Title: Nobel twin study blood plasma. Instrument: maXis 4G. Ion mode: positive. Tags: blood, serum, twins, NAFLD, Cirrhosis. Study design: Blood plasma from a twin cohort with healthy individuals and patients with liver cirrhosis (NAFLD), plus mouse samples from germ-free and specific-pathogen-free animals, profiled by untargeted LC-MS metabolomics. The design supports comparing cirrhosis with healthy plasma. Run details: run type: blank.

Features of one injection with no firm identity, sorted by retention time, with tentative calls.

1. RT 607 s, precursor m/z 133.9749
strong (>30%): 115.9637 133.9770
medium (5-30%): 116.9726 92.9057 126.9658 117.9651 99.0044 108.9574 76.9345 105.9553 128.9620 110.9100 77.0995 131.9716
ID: Reads as inorganic or metal-containing ion. (p = 0.80)

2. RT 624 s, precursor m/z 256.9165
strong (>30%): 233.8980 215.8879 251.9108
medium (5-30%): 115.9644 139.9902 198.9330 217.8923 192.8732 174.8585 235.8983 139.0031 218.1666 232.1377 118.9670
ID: Reads as inorganic or metal-containing ion. (p = 0.65)

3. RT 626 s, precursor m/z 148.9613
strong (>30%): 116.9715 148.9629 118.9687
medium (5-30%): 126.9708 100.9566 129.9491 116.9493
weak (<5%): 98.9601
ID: Reads as inorganic or metal-containing ion. (p = 0.80)

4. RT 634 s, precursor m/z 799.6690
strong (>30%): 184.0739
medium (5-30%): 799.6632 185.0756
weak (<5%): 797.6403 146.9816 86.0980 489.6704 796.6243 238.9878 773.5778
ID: Lipid SM 41:2;O2 (C46H91N2O6P, [M+H]+); chains and positions are not fixed. This scan alone may not settle the call. (p = 0.92).
Fragment ions: 184.0739 C5H15NO4P+; 799.6632 precursor

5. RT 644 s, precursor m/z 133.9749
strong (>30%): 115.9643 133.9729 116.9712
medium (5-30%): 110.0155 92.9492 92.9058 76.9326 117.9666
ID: Reads as inorganic or metal-containing ion. (p = 0.80)

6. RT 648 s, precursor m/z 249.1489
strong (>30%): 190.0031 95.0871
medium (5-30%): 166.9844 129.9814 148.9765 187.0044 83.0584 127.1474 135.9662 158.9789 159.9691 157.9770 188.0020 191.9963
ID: Best ion formula, uncertain: C15H21O3+. This scan alone may not settle the call. Much of the strong signal is not assigned to this ion.

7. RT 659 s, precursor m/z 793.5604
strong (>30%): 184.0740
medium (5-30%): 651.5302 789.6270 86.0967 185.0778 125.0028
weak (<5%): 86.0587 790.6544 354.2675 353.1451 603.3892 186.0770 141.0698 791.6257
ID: Best ion formula, uncertain: C45H79NO8P+.

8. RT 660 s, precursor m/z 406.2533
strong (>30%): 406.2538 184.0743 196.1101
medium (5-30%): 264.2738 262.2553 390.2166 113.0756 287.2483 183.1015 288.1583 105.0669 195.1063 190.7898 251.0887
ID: No annotation.

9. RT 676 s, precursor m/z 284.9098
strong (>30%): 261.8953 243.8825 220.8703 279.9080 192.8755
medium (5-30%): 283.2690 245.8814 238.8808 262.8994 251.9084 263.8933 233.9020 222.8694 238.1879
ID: Reads as inorganic or metal-containing ion. (p = 0.65)

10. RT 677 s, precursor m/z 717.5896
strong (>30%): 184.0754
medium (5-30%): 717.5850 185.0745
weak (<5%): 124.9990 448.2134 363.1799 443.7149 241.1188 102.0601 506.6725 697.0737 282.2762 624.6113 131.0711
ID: Ion C40H82N2O6P+, likely [M+H]+ of C40H81N2O6P; structure open. Likely class: Sphingolipids. (p = 0.98).
Fragment ions: 184.0754 C12H10NO+; 717.5850 precursor

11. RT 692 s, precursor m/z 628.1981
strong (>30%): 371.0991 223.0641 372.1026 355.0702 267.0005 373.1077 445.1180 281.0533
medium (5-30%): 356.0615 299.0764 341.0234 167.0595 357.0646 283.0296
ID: Unknown.

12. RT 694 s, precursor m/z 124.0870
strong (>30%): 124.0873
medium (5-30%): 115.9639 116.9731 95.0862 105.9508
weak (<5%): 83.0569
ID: Best ion formula, uncertain: C6H10N3+.

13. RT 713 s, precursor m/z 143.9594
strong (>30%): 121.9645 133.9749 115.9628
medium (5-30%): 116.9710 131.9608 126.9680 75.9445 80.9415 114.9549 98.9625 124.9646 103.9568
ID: Reads as inorganic or metal-containing ion. This scan alone may not settle the call. (p = 0.78)

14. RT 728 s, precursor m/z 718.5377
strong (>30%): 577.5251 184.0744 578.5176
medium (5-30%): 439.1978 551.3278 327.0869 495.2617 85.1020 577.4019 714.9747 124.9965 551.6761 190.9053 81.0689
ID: Composition C39H77NO8P+; not identified further.

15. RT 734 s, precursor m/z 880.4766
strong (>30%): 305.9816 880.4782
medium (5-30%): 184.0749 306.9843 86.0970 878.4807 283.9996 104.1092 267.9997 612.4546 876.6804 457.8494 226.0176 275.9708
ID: No annotation.

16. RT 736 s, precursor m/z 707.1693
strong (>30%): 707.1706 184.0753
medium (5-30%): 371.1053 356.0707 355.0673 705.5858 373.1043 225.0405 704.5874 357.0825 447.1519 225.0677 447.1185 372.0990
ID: Not annotated.

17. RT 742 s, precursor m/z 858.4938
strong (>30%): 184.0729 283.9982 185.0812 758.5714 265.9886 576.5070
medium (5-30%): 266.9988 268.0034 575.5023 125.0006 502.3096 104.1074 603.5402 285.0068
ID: No annotation.

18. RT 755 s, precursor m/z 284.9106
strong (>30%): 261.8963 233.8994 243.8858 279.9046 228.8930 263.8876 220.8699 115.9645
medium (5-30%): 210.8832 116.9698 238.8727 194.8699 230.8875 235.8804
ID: Reads as inorganic or metal-containing ion. (p = 0.65)

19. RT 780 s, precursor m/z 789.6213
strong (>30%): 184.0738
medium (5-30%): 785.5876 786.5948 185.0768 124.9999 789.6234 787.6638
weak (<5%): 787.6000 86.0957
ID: A weak lead: PC 36:1, C44H86NO8P, [M+H]+. What was isolated is the M+1 isotope of that ion. (p = 0.68)

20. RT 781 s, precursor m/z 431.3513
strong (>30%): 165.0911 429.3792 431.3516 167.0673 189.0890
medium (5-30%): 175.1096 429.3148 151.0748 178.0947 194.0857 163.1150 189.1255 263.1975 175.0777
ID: Best ion formula, uncertain: C28H47O3+. Much of the strong signal is not assigned to this ion.

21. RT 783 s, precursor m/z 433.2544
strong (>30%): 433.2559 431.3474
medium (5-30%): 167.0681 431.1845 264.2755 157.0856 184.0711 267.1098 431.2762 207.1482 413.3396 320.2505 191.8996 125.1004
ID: Not annotated.

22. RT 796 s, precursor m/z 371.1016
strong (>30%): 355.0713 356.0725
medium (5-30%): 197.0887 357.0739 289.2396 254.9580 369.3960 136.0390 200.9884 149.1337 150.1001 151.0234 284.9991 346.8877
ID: Reads as siloxane background ion. This scan alone may not settle the call. (p = 0.93)

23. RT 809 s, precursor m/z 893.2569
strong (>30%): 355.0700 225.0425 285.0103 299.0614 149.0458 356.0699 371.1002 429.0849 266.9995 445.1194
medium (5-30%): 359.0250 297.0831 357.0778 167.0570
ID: Reads as siloxane background ion. This scan alone may not settle the call. (p = 0.93)

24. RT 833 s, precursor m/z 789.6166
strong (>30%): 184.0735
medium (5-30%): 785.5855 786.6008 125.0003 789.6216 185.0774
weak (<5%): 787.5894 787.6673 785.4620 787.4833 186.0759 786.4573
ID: Best ion formula, uncertain: C43H86N2O8P+. This ion alone may not settle the call. (p = 0.63).
Fragment ions: 125.0003 C2H6O4P+; 184.0735 C5H15NO4P+

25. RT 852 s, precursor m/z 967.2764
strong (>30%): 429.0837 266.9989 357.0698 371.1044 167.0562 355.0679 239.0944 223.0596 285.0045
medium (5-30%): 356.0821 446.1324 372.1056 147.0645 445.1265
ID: Reads as siloxane background ion. This scan alone may not settle the call. (p = 0.93)

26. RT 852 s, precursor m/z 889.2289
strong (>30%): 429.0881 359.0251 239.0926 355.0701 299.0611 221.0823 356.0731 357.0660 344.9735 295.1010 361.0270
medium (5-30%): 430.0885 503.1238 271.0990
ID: Reads as siloxane background ion. This scan alone may not settle the call. (p = 0.93)

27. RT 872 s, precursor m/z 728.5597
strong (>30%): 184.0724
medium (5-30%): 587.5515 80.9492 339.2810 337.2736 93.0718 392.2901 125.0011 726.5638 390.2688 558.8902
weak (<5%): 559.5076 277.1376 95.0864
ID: Best ion formula, uncertain: C41H79NO7P+. Likely class: Glycerophospholipids. (p = 0.74).
Fragment ions: 95.0864 C7H11+; 184.0724 C5H15NO4P+; 337.2736 C21H37O3+; 392.2901 C20H43NO4P+; 559.5076 C37H67O3+ loss of C4H12NO4P; 587.5515 C36H76O3P+ loss of C5H3NO4

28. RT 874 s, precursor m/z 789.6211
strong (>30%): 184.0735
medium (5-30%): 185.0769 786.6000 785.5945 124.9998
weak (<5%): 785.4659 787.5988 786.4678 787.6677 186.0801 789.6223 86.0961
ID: A weak lead: PC 36:1, C44H86NO8P, [M+H]+. What was isolated is the M+1 isotope of that ion. (p = 0.68)

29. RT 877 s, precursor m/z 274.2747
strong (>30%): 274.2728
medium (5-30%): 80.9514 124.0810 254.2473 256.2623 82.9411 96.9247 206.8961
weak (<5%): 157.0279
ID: Best ion formula, uncertain: C16H36NO2+.
